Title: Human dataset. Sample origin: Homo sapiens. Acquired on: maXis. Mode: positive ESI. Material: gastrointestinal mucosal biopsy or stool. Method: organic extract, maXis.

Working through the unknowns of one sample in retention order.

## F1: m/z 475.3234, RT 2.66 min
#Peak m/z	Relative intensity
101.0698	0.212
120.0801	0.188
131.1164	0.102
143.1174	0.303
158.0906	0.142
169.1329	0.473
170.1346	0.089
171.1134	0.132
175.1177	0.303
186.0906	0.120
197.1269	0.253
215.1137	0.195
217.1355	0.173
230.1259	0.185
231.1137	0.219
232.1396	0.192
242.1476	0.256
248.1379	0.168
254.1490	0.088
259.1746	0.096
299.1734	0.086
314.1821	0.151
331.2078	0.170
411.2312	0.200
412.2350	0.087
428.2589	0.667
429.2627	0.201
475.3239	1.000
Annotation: Ion formula probably C24H44N4NaO4+. Another ion of the same compound would help confirm this.
Peak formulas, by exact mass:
  101.0698 C4H9N2O+
  120.0801 C8H10N+
  131.1164 C6H15N2O+
  143.1174 C7H15N2O+
  169.1329 C9H17N2O+
  175.1177 C6H15N4O2+
  217.1355 C13H17N2O+
  232.1396 C11H19N3NaO+
  314.1821 C16H25N3NaO2+
  331.2078 C16H28N4NaO2+
  475.3239 precursor

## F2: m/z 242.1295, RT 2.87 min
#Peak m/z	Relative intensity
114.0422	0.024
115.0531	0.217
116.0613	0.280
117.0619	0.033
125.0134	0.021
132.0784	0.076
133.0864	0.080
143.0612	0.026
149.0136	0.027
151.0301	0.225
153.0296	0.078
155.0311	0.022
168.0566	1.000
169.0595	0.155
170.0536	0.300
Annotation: [M+H]+ of C13H20ClNO, probably threo-Dihydrobupropion, CC(NC(C)(C)C)C(O)c1cccc(Cl)c1. Class: Benzene and substituted derivatives.
Possible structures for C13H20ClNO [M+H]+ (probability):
  threo-Dihydrobupropion, CC(NC(C)(C)C)C(O)c1cccc(Cl)c1 89%
  not listed 11%
Peak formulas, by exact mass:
  115.0531 C9H7+
  168.0566 C9H11ClN+

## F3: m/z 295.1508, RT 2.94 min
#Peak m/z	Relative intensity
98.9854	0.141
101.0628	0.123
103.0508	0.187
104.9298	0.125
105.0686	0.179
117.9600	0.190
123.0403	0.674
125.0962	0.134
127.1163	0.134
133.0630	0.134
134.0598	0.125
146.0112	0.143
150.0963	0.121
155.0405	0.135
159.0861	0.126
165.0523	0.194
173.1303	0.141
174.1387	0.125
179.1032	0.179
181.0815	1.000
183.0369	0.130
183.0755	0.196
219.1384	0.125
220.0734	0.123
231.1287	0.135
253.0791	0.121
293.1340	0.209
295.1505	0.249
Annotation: Ion formula probably C16H23O5+. This scan alone may not settle the call. Some main peaks are unassigned, so the spectrum may be mixed.

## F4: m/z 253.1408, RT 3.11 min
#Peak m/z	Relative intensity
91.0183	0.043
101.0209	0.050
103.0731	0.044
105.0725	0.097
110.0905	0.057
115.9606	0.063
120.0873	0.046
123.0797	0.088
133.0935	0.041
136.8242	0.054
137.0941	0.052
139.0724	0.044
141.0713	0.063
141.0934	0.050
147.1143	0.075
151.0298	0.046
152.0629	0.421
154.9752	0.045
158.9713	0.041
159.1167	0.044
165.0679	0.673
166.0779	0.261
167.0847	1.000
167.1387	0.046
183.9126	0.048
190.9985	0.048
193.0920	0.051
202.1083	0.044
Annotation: Ion formula probably C14H21O4+. This scan alone may not settle the call.
Peak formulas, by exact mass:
  123.0797 C8H11O+
  137.0941 C9H13O+
  141.0713 C11H9+
  159.1167 C12H15+
  165.0679 C13H9+
  167.0847 C13H11+

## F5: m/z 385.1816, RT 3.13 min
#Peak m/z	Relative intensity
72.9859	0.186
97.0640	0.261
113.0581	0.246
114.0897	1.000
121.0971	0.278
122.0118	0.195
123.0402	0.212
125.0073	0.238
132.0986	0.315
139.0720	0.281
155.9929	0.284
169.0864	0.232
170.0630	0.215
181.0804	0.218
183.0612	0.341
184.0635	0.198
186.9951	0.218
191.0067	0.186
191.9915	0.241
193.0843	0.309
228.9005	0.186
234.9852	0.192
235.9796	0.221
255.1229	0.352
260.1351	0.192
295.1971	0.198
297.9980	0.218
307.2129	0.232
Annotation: Ion formula probably C19H29O8+. This scan alone may not settle the call.

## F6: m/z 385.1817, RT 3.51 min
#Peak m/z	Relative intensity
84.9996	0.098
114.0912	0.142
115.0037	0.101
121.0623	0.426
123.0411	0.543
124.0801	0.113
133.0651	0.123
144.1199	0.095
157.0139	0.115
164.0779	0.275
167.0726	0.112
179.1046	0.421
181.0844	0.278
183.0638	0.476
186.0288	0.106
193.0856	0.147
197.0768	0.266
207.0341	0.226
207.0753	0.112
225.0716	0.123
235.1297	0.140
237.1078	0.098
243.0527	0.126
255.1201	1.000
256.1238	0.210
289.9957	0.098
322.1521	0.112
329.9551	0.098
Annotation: Tentatively Artesunate, CC1CCC2C(C)C(OC(=O)CCC(=O)O)OC3OC4(C)CCC1C32OO4 (C19H28O8, [M+H]+).
Possible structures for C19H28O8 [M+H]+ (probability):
  Artesunate, CC1CCC2C(C)C(OC(=O)CCC(=O)O)OC3OC4(C)CCC1C32OO4 58%
  not listed 42%
Peak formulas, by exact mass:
  115.0037 C4H3O4+
  133.0651 C9H9O+
  157.0139 C6H5O5+
  179.1046 C11H15O2+
  181.0844 C10H13O3+
  183.0638 C9H11O4+
  193.0856 C11H13O3+
  235.1297 C14H19O3+
  255.1201 C13H19O5+

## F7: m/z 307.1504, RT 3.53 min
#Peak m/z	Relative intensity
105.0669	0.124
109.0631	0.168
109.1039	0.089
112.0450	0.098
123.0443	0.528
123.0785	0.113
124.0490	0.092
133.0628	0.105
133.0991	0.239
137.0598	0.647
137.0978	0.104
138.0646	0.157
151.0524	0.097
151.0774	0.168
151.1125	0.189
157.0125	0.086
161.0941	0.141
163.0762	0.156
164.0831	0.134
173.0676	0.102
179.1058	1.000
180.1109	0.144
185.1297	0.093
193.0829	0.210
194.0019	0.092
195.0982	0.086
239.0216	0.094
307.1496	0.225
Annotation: Ion formula probably C15H24NaO5+. This scan alone may not settle the call.
Peak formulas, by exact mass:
  123.0443 C7H7O2+
  137.0598 C8H9O2+
  151.1125 C10H15O+
  157.0125 C6H5O5+
  161.0941 C9H14NaO+
  163.0762 C10H11O2+
  193.0829 C9H14NaO3+
  195.0982 C9H16NaO3+
  307.1496 precursor

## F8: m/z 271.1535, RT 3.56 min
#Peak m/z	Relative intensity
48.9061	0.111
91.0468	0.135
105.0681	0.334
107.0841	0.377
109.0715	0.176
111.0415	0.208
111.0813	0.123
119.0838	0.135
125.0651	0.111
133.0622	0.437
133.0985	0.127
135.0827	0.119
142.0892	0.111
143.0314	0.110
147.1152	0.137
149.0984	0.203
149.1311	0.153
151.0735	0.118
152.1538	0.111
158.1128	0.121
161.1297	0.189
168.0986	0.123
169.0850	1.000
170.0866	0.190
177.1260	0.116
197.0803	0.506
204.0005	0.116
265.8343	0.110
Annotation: Ion formula probably C14H23O5+.
Peak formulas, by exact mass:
  105.0681 C8H9+
  107.0841 C8H11+
  111.0813 C7H11O+
  119.0838 C9H11+
  147.1152 C11H15+
  149.1311 C11H17+
  151.0735 C9H11O2+
  169.0850 C9H13O3+
  177.1260 C12H17O+
  197.0803 C10H13O4+

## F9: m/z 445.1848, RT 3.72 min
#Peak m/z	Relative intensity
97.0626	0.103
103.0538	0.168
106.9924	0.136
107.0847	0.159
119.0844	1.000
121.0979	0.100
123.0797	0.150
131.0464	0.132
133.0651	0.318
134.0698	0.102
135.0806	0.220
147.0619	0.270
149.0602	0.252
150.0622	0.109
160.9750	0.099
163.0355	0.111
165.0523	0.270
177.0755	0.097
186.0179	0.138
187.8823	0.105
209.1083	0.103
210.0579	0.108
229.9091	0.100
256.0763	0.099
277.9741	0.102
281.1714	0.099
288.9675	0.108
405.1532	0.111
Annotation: Ion formula probably C24H29O8+. This scan alone may not settle the call.
Peak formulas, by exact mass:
  103.0538 C8H7+
  107.0847 C8H11+
  119.0844 C9H11+
  123.0797 C8H11O+
  133.0651 C9H9O+
  135.0806 C9H11O+
  149.0602 C9H9O2+
  165.0523 C9H9O3+
  177.0755 C7H13O5+
  281.1714 C16H25O4+
  405.1532 C21H25O8+

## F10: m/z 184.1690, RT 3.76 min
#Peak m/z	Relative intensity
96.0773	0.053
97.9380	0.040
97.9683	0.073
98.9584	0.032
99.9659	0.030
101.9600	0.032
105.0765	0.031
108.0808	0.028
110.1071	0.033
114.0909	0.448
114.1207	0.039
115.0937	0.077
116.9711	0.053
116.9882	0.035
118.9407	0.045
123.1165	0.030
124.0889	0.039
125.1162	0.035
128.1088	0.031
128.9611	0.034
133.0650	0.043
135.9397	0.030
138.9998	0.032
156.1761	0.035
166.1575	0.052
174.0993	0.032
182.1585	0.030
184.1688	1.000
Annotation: C11H22NO+; most likely C11H21NO as [M+H]+. No structure assigned.
Peak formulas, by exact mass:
  114.0909 C6H12NO+
  123.1165 C9H15+
  156.1761 C10H22N+
  166.1575 C11H20N+
  184.1688 precursor

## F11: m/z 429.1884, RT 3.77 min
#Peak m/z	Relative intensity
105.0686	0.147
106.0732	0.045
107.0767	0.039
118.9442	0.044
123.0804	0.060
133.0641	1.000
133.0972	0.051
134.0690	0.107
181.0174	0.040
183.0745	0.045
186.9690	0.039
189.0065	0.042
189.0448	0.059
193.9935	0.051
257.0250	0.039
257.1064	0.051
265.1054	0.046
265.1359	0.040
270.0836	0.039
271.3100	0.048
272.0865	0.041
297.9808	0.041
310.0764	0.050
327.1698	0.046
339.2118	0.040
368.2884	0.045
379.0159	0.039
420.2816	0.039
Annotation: Ion formula probably C24H29O7+.
Peak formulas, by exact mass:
  105.0686 C8H9+
  123.0804 C8H11O+
  133.0641 C9H9O+
  265.1054 C14H17O5+

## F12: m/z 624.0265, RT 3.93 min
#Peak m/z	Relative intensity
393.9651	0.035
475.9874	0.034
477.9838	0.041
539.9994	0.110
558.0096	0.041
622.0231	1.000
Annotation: Likely inorganic or metal-containing ion. This scan alone may not settle the call.

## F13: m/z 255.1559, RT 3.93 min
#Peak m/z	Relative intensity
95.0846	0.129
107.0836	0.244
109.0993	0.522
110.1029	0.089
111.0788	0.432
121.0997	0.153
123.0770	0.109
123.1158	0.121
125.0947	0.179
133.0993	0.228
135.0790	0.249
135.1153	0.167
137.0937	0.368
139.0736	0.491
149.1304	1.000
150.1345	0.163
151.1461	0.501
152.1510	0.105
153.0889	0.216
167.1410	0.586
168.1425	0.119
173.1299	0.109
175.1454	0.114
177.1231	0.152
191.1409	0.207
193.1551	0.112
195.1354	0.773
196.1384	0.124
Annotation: Ion formula probably C14H23O4+. This scan alone may not settle the call.
Peak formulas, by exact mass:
  95.0846 C7H11+
  107.0836 C8H11+
  109.0993 C8H13+
  111.0788 C7H11O+
  121.0997 C9H13+
  123.1158 C9H15+
  125.0947 C8H13O+
  133.0993 C10H13+
  135.0790 C9H11O+
  135.1153 C10H15+
  139.0736 C8H11O2+
  149.1304 C11H17+
  151.1461 C11H19+
  153.0889 C9H13O2+
  167.1410 C11H19O+
  191.1409 C13H19O+
  195.1354 C12H19O2+

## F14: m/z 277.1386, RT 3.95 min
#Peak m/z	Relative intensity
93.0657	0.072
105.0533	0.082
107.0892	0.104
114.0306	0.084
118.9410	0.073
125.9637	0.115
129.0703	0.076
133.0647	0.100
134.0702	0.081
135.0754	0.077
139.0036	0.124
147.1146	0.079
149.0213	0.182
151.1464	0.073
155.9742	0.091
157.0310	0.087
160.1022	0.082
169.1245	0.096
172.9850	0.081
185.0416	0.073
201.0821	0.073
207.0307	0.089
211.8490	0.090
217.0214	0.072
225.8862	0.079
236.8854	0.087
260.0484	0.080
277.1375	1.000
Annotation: Ion formula probably C14H22NaO4+. Another ion of the same compound would help confirm this.

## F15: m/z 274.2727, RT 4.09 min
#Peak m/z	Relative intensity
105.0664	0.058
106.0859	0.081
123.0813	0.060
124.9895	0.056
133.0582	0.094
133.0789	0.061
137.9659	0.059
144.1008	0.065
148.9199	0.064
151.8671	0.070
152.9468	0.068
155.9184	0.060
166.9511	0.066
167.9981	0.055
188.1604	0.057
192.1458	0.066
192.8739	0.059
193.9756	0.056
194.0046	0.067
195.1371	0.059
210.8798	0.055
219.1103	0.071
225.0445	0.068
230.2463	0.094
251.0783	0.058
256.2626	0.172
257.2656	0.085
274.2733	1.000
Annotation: Ion formula probably C16H36NO2+.

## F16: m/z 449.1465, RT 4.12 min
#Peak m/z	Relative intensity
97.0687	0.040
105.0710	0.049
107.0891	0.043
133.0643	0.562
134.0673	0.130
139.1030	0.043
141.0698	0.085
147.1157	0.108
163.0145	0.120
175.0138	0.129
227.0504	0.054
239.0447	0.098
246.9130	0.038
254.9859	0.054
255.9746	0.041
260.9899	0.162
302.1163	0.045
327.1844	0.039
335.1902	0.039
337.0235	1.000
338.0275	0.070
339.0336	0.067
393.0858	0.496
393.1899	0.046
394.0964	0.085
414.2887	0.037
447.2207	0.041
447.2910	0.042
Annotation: Ion formula probably C19H31O8P2+. This scan alone may not settle the call.
Possible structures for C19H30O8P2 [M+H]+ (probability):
  CC(C)(C)c1ccc(OP2(=O)OCC3(COP(=O)(O)OC3)CO2)c(C(C)(C)C)c1 32%
  not listed 68%
Peak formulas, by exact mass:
  105.0710 C8H9+
  133.0643 C9H9O+
  141.0698 C11H9+
  147.1157 C11H15+
  163.0145 C5H8O4P+
  175.0138 C6H8O4P+
  260.9899 C5H11O8P2+
  337.0235 C11H15O8P2+
  393.0858 C15H23O8P2+

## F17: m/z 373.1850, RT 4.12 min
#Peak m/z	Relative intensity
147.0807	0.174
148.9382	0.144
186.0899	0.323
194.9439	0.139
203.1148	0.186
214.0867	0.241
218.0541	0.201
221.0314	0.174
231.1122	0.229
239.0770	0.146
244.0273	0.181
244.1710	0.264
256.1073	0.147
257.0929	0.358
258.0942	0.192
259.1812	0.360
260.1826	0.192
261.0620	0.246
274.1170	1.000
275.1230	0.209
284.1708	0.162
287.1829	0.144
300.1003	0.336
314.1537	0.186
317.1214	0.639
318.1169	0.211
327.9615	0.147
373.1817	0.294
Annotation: C19H25N4O4+; most likely C19H24N4O4 as [M+H]+. No structure assigned. This scan alone may not settle the call.
Peak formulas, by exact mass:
  147.0807 C10H11O+
  186.0899 C12H12NO+
  214.0867 C13H12NO2+
  218.0541 C10H8N3O3+
  221.0314 C8H5N4O4+
  231.1122 C13H15N2O2+
  239.0770 C9H11N4O4+
  244.1710 C16H22NO+
  256.1073 C14H14N3O2+
  257.0929 C14H13N2O3+
  259.1812 C16H23N2O+
  261.0620 C11H9N4O4+
  274.1170 C14H16N3O3+
  300.1003 C15H14N3O4+
  317.1214 C15H17N4O4+

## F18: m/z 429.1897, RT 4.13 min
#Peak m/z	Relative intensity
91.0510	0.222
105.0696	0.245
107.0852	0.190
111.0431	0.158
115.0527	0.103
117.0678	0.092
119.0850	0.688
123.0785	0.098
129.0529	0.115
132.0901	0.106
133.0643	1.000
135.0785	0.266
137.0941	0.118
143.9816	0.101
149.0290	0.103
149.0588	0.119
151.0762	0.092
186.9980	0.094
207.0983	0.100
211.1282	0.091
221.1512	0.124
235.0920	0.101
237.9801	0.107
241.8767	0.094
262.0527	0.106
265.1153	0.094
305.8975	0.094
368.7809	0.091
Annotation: Ion formula probably C24H29O7+.
Peak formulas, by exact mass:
  105.0696 C8H9+
  107.0852 C8H11+
  111.0431 C6H7O2+
  115.0527 C9H7+
  117.0678 C9H9+
  119.0850 C9H11+
  123.0785 C8H11O+
  129.0529 C6H9O3+
  133.0643 C9H9O+
  135.0785 C9H11O+
  137.0941 C9H13O+
  149.0588 C9H9O2+
  151.0762 C9H11O2+
  221.1512 C14H21O2+

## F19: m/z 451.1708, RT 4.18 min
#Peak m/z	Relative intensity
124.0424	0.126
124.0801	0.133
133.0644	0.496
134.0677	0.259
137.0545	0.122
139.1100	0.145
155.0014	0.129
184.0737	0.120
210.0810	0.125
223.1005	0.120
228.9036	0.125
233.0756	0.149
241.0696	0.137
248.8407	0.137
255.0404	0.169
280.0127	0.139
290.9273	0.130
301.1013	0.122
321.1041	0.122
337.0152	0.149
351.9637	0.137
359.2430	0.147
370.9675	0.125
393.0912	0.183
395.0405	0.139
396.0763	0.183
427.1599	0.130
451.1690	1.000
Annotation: Ion formula C24H28NaO7+; adduct and structure open. Another ion of the same compound would help confirm this. Some main peaks are unassigned, so the spectrum may be mixed.
